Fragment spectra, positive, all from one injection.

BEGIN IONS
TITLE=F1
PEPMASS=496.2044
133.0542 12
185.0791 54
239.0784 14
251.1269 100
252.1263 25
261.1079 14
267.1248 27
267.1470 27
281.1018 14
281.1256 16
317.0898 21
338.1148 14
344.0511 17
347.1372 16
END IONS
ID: Composition C20H34NO13+; not identified further. This scan alone may not settle the call. Retention time: 138 s.
Peak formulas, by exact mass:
- 317.0898 C13H17O9+
- 267.1248 C14H19O5+
- 251.1269 C14H19O4+
- 185.0791 C9H13O4+

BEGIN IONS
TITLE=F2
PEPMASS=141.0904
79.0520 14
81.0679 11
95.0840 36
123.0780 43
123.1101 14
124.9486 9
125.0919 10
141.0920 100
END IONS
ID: Likely formula C8H12O2 ([M+H]+, ion C8H13O2+). Retention time: 145 s.

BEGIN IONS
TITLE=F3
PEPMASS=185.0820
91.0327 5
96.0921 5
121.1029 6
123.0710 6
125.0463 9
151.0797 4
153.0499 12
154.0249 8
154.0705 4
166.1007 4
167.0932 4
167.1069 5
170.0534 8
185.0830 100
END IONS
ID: Best ion formula, uncertain: C9H13O4+. This scan alone may not settle the call. Retention time: 133 s.

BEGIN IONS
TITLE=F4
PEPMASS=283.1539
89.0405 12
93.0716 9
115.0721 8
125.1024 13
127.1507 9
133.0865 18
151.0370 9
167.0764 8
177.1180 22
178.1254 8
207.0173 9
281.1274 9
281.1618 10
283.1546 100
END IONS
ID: Best ion formula, uncertain: C15H23O5+. This ion alone may not settle the call. Retention time: 125 s.

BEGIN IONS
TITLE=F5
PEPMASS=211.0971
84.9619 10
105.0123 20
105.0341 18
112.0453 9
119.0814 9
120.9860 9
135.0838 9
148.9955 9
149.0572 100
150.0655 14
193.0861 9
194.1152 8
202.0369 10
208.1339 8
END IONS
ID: Composition C11H15O4+; not identified further. This scan alone may not settle the call. Much of the strong signal is not assigned to this ion. Retention time: 126 s.

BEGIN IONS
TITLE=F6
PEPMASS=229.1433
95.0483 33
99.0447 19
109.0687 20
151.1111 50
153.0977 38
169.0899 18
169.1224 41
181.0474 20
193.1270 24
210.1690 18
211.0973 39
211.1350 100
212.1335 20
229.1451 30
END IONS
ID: Likely formula C12H20O4 ([M+H]+, ion C12H21O4+). Much of the strong signal is not assigned to this ion. Retention time: 142 s.

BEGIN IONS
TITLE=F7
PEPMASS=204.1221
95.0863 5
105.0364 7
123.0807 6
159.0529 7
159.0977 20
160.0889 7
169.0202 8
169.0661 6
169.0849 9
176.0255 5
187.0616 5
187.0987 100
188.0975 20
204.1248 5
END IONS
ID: Composition C9H18NO4+; not identified further. This scan alone may not settle the call. Retention time: 144 s.

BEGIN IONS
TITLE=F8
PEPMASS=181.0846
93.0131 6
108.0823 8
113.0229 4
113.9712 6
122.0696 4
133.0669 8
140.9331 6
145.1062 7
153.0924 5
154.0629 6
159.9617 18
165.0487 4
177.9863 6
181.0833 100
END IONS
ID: Precursor loses C5H8 to 113.0229. Fragments with one fitting formula: 108.0823 C7H10N+. Retention time: 153 s.

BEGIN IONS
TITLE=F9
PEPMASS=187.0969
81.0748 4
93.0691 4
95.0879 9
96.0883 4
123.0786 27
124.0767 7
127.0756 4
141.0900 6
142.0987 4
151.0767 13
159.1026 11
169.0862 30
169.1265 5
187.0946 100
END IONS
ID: Likely formula C9H14O4 ([M+H]+, ion C9H15O4+). Retention time: 144 s.
Peak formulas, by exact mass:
- 187.0946 C9H15O4+ precursor
- 169.0862 C9H13O3+ loss of H2O
- 159.1026 C8H15O3+ loss of CO
- 151.0767 C9H11O2+ loss of 2 H2O
- 141.0900 C8H13O2+ loss of CH2O2
- 127.0756 C7H11O2+ loss of C2H4O2
- 93.0691 C7H9+ loss of C2H6O4

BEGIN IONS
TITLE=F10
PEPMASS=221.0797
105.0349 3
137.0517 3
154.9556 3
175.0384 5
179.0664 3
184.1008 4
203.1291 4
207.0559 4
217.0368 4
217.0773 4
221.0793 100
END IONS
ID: Composition C10H14NaO4+; not identified further. This ion alone may not settle the call. Retention time: 130 s.

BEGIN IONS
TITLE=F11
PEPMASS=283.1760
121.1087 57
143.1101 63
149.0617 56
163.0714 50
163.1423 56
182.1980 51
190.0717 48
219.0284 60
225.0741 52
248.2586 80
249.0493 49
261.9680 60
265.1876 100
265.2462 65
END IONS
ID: Best ion formula, uncertain: C12H27O7+. This scan alone may not settle the call. Much of the strong signal is not assigned to this ion. Retention time: 128 s.

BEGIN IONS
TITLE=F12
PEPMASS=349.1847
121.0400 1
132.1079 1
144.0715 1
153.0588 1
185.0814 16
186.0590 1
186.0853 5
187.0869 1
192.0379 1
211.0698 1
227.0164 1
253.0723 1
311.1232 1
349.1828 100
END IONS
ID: Tentatively heptaethylene glycol, OCCOCCOCCOCCOCCOCCOCCO (C14H30O8, [M+Na]+). Class: Organooxygen compounds. This ion alone may not settle the call. Retention time: 137 s.
Peak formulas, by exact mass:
- 349.1828 C14H30NaO8+ precursor
- 185.0814 C9H13O4+

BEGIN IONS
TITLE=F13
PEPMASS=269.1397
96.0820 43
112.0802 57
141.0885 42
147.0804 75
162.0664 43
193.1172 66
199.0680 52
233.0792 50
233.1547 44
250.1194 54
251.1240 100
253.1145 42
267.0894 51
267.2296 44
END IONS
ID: Fragments with one fitting formula: 96.0820 C6H10N+. Retention time: 150 s.

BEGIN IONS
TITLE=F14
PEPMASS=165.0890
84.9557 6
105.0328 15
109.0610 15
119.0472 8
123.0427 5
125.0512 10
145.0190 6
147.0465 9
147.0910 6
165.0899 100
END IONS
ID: Best ion formula, uncertain: C10H13O2+. This scan alone may not settle the call. Retention time: 153 s.

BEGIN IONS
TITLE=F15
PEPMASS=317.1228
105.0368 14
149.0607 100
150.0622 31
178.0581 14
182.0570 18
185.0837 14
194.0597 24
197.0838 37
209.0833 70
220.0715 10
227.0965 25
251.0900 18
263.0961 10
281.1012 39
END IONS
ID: Likely formula C14H20O8 ([M+H]+, ion C14H21O8+). This scan alone may not settle the call. Retention time: 137 s.
Peak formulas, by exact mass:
- 281.1012 C14H17O6+ loss of 2 H2O
- 251.0900 C13H15O5+ loss of CH6O3
- 209.0833 C11H13O4+
- 149.0607 C9H9O2+

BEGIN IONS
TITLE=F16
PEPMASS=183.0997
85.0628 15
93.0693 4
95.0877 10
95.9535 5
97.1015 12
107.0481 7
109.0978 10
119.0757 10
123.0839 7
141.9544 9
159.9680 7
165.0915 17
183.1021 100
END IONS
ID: Best ion formula, uncertain: C10H15O3+. This scan alone may not settle the call. Retention time: 150 s.

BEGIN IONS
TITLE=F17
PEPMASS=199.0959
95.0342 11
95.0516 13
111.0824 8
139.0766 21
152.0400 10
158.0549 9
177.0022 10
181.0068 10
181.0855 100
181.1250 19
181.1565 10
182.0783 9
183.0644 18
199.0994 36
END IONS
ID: Likely formula C10H14O4 ([M+H]+, ion C10H15O4+). Retention time: 131 s.
Peak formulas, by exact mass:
- 183.0644 C9H11O4+ loss of CH4
- 181.0855 C10H13O3+ loss of H2O
- 139.0766 C8H11O2+ loss of C2H4O2
- 95.0342 C2H7O4+
Structure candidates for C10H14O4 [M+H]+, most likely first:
- 1-(8-hydroxy-1,4-dioxaspiro[4.5]dec-7-en-7-yl)ethanone, CC(=O)C1=C(O)CCC2(C1)OCCO2 (4%)
- Cephalosporolide F, CC1CCC2(CC3OC(=O)CC3O2)O1 (3%)
- spiro[1,3-dioxolane-2,9'-3-oxabicyclo[3.3.1]nonane]-7'-one, O=C1CC2COCC(C1)C21OCCO1 (3%)
- none of these (90%)

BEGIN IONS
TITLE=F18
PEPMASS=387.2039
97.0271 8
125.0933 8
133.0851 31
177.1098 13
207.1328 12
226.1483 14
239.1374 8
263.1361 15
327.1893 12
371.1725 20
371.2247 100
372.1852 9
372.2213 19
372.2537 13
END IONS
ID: Best ion formula, uncertain: C19H31O8+. This scan alone may not settle the call. Much of the strong signal is not assigned to this ion. Retention time: 146 s.

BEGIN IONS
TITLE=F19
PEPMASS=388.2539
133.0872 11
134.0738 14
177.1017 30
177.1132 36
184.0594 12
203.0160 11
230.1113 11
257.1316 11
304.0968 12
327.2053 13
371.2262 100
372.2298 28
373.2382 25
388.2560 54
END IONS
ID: Best ion formula, uncertain: C16H38NO9+. This ion alone may not settle the call. Retention time: 147 s.

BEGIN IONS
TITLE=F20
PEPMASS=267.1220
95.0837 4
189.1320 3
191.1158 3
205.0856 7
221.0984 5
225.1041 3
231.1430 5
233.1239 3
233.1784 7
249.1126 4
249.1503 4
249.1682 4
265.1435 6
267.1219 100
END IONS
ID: Best ion formula, uncertain: C14H19O5+. This scan alone may not settle the call. Retention time: 142 s.

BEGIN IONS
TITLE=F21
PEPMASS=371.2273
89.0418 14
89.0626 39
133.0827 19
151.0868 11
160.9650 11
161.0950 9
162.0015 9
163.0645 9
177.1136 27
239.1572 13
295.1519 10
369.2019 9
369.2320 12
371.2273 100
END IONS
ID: Composition C16H35O9+; not identified further. This scan alone may not settle the call. Retention time: 147 s.

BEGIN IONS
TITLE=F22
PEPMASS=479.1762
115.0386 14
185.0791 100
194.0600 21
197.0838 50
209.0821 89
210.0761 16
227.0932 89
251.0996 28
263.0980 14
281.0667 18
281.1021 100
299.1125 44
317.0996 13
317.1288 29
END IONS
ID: [M+H]+ of C20H30O13; probably Kelampayoside A, COc1cc(OC2OC(COC3OCC(O)(CO)C3O)C(O)C(O)C2O)cc(OC)c1OC or a near isomer. Retention time: 134 s.
Peak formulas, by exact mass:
- 317.0996 C17H17O6+
- 299.1125 C14H19O7+
- 281.1021 C14H17O6+
- 227.0932 C11H15O5+
- 209.0821 C11H13O4+
- 185.0791 C9H13O4+
- 115.0386 C5H7O3+
Structure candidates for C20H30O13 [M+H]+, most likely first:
- Kelampayoside A, COc1cc(OC2OC(COC3OCC(O)(CO)C3O)C(O)C(O)C2O)cc(OC)c1OC (23%)
- COc1cc(OC2OC(COC3OCC(O)C(O)C3O)C(O)C(O)C2O)cc(OC)c1OC (3%)
- none of these (74%)

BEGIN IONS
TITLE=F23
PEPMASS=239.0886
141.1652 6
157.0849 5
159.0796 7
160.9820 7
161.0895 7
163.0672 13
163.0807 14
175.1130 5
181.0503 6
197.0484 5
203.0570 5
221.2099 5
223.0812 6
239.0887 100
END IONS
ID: Best ion formula, uncertain: C12H15O5+. This scan alone may not settle the call. Retention time: 140 s.

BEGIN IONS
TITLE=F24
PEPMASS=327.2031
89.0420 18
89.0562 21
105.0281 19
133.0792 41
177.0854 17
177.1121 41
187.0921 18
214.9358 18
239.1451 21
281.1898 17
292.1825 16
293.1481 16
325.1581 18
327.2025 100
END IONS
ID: Best ion formula, uncertain: C14H31O8+. This scan alone may not settle the call. Much of the strong signal is not assigned to this ion. Retention time: 139 s.

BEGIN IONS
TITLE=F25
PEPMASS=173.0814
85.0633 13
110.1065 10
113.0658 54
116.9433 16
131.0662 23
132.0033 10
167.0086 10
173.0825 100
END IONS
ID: Best ion formula, uncertain: C8H13O4+. This scan alone may not settle the call. Retention time: 152 s.

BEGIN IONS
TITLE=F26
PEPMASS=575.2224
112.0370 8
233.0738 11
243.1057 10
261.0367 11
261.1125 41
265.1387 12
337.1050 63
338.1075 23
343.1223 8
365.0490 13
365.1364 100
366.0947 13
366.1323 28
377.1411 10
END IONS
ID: Likely formula C31H36O9 ([M+Na]+, ion C31H36NaO9+). This scan alone may not settle the call. Retention time: 129 s.
Peak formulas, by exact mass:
- 377.1411 C23H21O5+
- 265.1387 C13H22NaO4+
- 243.1057 C8H19O8+

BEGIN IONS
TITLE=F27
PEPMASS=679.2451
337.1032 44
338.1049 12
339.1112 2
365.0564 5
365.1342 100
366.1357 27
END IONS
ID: Best ion formula, uncertain: C35H35N8O5S+. This scan alone may not settle the call. Retention time: 126 s.
Structure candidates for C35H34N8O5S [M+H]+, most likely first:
- [C-]#[N+]C(=Cc1cc2c(s1)-c1ccc(N(C)CCOC(=O)NCc3ccc(COc4nc(N)nc5nc[nH]c45)cc3)cc1C2(C)C)C(=O)OC (24%)
- COC(=O)C(C#N)=Cc1cc2c(s1)-c1ccc(N(C)CCOC(=O)NCc3ccc(COc4nc(N)nc5nc[nH]c45)cc3)cc1C2(C)C (7%)
- none of these (69%)

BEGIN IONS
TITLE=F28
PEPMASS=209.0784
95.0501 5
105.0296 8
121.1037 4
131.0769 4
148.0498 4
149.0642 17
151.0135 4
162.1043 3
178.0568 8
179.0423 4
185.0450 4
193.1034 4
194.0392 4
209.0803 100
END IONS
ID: Best ion formula, uncertain: C11H13O4+. This scan alone may not settle the call. Retention time: 133 s.

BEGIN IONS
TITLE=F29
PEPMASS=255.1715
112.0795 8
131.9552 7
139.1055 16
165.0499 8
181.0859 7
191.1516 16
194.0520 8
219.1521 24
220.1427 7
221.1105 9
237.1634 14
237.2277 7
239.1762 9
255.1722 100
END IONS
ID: Precursor loses H2O to 237.1634, 2 H2O to 219.1521. Retention time: 136 s.

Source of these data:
Species: Homo sapiens
Instrument: maXis
Method: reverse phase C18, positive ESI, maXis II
Material: skin swab
Extract: 80% methanol
Treatment: decomposition of donor body outdoors
Clinical group: deceased
Dataset: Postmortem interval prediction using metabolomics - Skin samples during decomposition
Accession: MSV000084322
